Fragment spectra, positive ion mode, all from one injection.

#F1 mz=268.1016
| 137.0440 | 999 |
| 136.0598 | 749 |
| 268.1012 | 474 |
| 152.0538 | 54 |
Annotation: Likely Adenosine, Nc1ncnc2c1ncn2C1OC(CO)C(O)C1O (C10H13N5O4, [M+H]+). Class: Purine nucleosides. Observed at 1.0 min.
Ranked candidates for C10H13N5O4 [M+H]+: Adenosine, Nc1ncnc2c1ncn2C1OC(CO)C(O)C1O: 80% | other: 20%
Peak assignments: 137.0440 = C5H5N4O+ | 268.1012 = C10H14N5O4+ (precursor)

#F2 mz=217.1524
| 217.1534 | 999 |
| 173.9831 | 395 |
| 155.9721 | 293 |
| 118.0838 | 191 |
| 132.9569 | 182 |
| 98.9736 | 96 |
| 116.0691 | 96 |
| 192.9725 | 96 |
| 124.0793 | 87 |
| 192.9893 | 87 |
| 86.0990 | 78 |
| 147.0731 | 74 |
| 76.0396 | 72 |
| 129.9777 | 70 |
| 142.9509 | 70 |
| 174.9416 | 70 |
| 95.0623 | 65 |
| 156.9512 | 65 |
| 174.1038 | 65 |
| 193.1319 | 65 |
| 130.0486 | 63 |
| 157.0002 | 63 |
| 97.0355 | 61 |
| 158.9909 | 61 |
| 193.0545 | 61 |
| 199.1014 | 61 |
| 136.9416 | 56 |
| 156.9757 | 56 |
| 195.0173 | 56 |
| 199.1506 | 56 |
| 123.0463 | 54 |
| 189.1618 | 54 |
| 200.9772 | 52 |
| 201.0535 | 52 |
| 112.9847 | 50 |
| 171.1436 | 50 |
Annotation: Ion formula C10H21N2O3+; adduct and structure open. This scan alone may not settle the call. Some main peaks are unassigned, so the spectrum may be mixed. Observed at 1.0 min.

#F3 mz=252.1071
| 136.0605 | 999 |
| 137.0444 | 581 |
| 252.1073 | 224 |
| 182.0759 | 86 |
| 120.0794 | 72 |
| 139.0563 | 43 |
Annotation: Tentatively Deoxyadenosine, Nc1ncnc2c1ncn2C1CC(O)C(CO)O1 (C10H13N5O3, [M+H]+). Class: Purine nucleosides. Observed at 1.0 min.
Ranked candidates for C10H13N5O3 [M+H]+: Deoxyadenosine, Nc1ncnc2c1ncn2C1CC(O)C(CO)O1: 66% | other: 34%
Peak assignments: 120.0794 = C8H10N+ | 136.0605 = C5H6N5+ | 137.0444 = C5H5N4O+ | 252.1073 = C10H14N5O3+ (precursor)

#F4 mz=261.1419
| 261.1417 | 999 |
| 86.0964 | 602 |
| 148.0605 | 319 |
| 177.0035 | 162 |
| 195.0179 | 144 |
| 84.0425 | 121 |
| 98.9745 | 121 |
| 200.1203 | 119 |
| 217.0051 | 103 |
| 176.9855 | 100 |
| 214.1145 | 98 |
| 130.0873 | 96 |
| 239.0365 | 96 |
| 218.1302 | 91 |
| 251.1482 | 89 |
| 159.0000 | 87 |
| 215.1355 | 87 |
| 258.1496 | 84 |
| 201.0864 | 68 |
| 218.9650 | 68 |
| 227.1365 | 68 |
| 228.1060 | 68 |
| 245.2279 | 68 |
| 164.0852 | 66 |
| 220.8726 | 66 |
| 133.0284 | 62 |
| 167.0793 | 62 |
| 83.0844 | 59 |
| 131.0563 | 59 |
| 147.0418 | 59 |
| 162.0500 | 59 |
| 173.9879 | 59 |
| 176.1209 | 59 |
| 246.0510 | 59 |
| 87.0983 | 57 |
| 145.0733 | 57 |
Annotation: Ion formula C11H21N2O5+; adduct and structure open. This scan alone may not settle the call. Observed at 1.0 min.

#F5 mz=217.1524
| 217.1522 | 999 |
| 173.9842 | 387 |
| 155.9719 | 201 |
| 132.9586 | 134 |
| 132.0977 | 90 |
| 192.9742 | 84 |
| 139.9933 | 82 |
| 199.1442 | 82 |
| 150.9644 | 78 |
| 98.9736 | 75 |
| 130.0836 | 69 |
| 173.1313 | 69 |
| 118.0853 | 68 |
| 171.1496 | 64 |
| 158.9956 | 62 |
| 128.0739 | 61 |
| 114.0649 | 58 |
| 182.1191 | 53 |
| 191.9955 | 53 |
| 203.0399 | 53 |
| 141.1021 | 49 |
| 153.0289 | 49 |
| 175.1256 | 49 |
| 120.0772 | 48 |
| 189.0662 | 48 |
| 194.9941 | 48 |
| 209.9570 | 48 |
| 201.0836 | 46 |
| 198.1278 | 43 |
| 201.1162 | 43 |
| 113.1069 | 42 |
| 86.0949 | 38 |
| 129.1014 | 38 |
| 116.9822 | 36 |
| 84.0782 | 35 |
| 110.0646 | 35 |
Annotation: Tentative composition C10H21N2O3+. This scan alone may not settle the call. Observed at 1.0 min.

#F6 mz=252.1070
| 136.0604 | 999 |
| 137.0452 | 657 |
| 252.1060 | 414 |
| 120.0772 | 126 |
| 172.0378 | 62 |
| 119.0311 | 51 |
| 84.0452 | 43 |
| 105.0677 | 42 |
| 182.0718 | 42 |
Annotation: Likely formula C10H13N5O3 ([M+H]+, ion C10H14N5O3+). Class: Imidazopyrimidines. Observed at 1.1 min.
Ranked candidates for C10H13N5O3 [M+H]+: cordycepin, Nc1ncnc2c1ncn2C1OC(CO)CC1O: 22% | 5'-deoxyadenosine, CC1OC(n2cnc3c(N)ncnc32)C(O)C1O: 6% | Oxetanocin A, Nc1ncnc2c1ncn2C1OC(CO)C1CO: 6% | other: 66%
Peak assignments: 136.0604 = C5H6N5+ | 137.0452 = C5H5N4O+ | 252.1060 = C10H14N5O3+ (precursor)

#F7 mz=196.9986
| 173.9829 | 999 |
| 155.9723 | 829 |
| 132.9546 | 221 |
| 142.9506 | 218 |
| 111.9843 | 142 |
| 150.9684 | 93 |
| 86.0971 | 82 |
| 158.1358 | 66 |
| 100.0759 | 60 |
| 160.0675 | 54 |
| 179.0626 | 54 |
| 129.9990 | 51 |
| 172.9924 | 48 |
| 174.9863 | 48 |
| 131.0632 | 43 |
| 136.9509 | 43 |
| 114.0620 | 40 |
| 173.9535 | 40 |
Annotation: Reads as inorganic or metal-containing ion. Observed at 1.1 min.

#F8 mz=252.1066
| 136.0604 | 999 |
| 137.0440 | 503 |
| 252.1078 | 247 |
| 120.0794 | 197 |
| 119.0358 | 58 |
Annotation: Tentatively Deoxyadenosine, Nc1ncnc2c1ncn2C1CC(O)C(CO)O1 (C10H13N5O3, [M+H]+). Observed at 1.1 min.
Ranked candidates for C10H13N5O3 [M+H]+: Deoxyadenosine, Nc1ncnc2c1ncn2C1CC(O)C(CO)O1: 57% | 5'-deoxyadenosine, CC1OC(n2cnc3c(N)ncnc32)C(O)C1O: 4% | cordycepin, Nc1ncnc2c1ncn2C1OC(CO)CC1O: 4% | other: 35%
Peak assignments: 120.0794 = C8H10N+ | 136.0604 = C5H6N5+ | 137.0440 = C5H5N4O+ | 252.1078 = C10H14N5O3+ (precursor)

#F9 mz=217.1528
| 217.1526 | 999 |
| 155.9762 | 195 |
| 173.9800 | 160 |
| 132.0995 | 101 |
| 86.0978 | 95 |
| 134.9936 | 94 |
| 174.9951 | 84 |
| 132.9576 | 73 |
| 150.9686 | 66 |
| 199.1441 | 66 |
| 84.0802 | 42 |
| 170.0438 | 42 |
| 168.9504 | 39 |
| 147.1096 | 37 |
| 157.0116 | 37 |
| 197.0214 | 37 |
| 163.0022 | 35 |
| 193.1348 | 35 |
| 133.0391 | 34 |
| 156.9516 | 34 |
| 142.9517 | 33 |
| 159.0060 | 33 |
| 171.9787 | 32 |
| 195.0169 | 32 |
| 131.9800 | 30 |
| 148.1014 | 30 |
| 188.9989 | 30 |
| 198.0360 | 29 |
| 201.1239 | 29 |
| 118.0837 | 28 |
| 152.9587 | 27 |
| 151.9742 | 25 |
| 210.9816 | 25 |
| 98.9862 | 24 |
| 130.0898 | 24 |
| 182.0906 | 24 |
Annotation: Ion formula C10H21N2O3+; adduct and structure open. This scan alone may not settle the call. Observed at 1.1 min.

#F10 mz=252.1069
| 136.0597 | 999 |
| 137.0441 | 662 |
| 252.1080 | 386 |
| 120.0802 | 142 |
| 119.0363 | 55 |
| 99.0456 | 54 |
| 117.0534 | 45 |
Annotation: Tentatively Deoxyadenosine, Nc1ncnc2c1ncn2C1CC(O)C(CO)O1 (C10H13N5O3, [M+H]+). Observed at 1.1 min.
Ranked candidates for C10H13N5O3 [M+H]+: Deoxyadenosine, Nc1ncnc2c1ncn2C1CC(O)C(CO)O1: 57% | 5'-deoxyadenosine, CC1OC(n2cnc3c(N)ncnc32)C(O)C1O: 4% | cordycepin, Nc1ncnc2c1ncn2C1OC(CO)CC1O: 4% | other: 35%
Peak assignments: 117.0534 = C5H9O3+ | 120.0802 = C8H10N+ | 136.0597 = C5H6N5+ | 137.0441 = C5H5N4O+ | 252.1080 = C10H14N5O3+ (precursor)

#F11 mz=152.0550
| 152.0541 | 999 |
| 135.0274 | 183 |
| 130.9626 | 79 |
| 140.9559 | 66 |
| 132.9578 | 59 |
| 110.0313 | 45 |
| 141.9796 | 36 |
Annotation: Ion formula C4H10NO5+; adduct and structure open. This scan alone may not settle the call. Observed at 1.1 min.

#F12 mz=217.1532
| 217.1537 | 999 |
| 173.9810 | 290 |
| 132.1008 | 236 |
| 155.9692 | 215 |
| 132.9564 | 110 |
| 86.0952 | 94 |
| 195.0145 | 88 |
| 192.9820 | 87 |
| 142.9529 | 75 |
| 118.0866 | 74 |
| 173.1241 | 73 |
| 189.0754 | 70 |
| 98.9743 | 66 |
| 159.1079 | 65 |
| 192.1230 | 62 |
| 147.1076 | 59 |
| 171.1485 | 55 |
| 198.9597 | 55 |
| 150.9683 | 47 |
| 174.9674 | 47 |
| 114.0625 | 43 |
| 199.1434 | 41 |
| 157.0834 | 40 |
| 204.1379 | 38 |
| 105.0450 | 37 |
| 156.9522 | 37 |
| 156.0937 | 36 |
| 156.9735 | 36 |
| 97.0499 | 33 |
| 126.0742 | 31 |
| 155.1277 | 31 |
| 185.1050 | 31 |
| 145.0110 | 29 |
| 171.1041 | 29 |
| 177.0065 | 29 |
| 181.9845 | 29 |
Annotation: Ion formula C10H21N2O3+; adduct and structure open. This scan alone may not settle the call. Observed at 1.1 min.

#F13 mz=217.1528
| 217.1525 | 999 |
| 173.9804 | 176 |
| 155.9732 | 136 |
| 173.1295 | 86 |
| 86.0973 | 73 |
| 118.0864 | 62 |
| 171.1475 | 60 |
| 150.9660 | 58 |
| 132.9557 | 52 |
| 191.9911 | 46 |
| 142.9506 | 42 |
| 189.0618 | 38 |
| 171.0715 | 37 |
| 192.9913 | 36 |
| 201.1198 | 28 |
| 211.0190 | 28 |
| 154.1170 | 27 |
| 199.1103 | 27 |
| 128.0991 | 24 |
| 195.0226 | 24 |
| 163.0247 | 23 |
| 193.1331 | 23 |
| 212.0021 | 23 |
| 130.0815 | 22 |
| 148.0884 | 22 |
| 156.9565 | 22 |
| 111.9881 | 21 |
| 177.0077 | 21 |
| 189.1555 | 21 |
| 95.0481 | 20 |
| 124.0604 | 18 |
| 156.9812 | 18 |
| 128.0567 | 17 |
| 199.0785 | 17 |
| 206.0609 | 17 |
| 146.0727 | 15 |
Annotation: Ion formula C10H21N2O3+; adduct and structure open. This scan alone may not settle the call. Observed at 1.1 min.

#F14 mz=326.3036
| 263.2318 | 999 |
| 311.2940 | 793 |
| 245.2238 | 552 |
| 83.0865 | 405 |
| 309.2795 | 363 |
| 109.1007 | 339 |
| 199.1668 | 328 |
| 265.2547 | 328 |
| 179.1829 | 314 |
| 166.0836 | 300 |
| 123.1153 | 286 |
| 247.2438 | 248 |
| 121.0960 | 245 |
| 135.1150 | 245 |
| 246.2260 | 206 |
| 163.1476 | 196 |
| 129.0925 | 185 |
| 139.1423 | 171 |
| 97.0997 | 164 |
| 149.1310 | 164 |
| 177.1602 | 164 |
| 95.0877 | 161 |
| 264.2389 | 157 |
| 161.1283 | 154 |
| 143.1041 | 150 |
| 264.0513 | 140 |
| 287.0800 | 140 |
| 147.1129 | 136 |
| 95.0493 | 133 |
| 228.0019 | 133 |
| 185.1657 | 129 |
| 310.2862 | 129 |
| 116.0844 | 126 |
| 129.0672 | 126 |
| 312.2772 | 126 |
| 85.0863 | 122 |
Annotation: Ion formula C20H40NO2+; adduct and structure open. Observed at 1.1 min.

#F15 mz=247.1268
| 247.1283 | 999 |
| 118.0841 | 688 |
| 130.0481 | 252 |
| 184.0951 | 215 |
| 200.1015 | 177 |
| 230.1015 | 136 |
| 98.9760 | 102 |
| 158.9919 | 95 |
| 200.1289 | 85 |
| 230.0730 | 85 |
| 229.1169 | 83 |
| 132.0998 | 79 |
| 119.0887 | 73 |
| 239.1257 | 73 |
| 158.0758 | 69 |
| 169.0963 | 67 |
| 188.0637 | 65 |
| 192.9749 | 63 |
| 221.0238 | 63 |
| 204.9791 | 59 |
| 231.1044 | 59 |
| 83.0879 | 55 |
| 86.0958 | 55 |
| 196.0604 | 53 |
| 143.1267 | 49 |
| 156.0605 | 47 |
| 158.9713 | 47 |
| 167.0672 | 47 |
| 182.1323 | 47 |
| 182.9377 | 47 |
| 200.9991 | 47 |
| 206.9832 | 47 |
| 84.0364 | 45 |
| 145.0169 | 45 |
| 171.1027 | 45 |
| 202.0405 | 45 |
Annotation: Tentative composition C10H19N2O5+. Class: Carboxylic acids and derivatives. Observed at 1.1 min.
Ranked candidates for C10H18N2O5 [M+H]+: gamma-glutamylvaline, CC(C)C(NC(=O)CCC(N)C(=O)O)C(=O)O: 30% | 2-amino-5-[[(1S)-1-carboxybutyl]amino]-5-oxopentanoic acid, CCCC(NC(=O)CCC(N)C(=O)O)C(=O)O: 4% | other: 66%
Peak assignments: 86.0958 = C5H12N+ | 118.0841 = C5H12NO2+ | 130.0481 = C5H8NO3+ | 132.0998 = C6H14NO2+ | 169.0963 = C8H13N2O2+ | 184.0951 = C9H14NO3+ | 229.1169 = C10H17N2O4+ | 230.1015 = C10H16NO5+ | 247.1283 = C10H19N2O5+ (precursor)

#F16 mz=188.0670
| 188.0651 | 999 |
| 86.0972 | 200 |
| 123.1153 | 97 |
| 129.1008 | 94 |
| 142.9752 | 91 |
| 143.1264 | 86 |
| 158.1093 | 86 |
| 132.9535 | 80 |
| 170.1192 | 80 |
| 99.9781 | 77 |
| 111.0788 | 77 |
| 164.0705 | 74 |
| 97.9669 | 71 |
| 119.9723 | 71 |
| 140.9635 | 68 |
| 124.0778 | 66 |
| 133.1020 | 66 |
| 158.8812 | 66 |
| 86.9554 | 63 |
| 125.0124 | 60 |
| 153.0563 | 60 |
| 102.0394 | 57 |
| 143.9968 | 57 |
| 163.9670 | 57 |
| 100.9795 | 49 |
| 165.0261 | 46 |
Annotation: Tentative composition C6H10N3O4+. This scan alone may not settle the call. Observed at 1.1 min.

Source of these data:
Species: Mus musculus
Acquired on: maXis
Preparation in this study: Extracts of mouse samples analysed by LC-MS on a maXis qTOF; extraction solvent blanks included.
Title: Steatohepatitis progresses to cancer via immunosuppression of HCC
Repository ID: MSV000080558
